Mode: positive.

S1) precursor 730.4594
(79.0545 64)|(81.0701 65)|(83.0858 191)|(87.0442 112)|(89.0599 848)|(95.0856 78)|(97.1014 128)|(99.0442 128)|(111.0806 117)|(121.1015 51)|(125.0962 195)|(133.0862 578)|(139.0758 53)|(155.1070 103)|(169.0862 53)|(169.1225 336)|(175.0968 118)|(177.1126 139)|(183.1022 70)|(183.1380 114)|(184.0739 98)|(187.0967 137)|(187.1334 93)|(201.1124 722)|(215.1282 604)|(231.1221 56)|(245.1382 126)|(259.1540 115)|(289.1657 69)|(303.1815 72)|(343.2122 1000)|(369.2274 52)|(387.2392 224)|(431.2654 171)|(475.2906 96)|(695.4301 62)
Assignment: Ranked ion formulas (unconfirmed): C34H68NO15+ (96% of fragment height); C38H70NO8P2+ (100% of fragment height). The first would be C34H64O15 as [M+NH4]+. Under C34H68NO15+: assigned ions: 387.2392 C20H35O7+, 369.2274 C20H33O6+, 343.2122 C18H31O6+, 303.1815 C15H27O6+, 289.1657 C14H25O6+, 259.1540 C13H23O5+, 245.1382 C12H21O5+, 215.1282 C11H19O4+, 201.1124 C10H17O4+, 187.1334 C10H19O3+, 187.0967 C9H15O4+, 183.1380 C11H19O2+, 183.1022 C10H15O3+, 175.0968 C8H15O4+, 169.1225 C10H17O2+, 169.0862 C9H13O3+, 155.1070 C9H15O2+, 139.0758 C8H11O2+, 125.0962 C8H13O+, 121.1015 C9H13+, 111.0806 C7H11O+, 99.0442 C5H7O2+, 97.1014 C7H13+, 95.0856 C7H11+, 89.0599 C4H9O2+, 87.0442 C4H7O2+, 83.0858 C6H11+, 81.0701 C6H9+, 79.0545 C6H7+. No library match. tR 524 s.

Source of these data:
Source given for the study: environmental samples
Instrument: Q Exactive
Sample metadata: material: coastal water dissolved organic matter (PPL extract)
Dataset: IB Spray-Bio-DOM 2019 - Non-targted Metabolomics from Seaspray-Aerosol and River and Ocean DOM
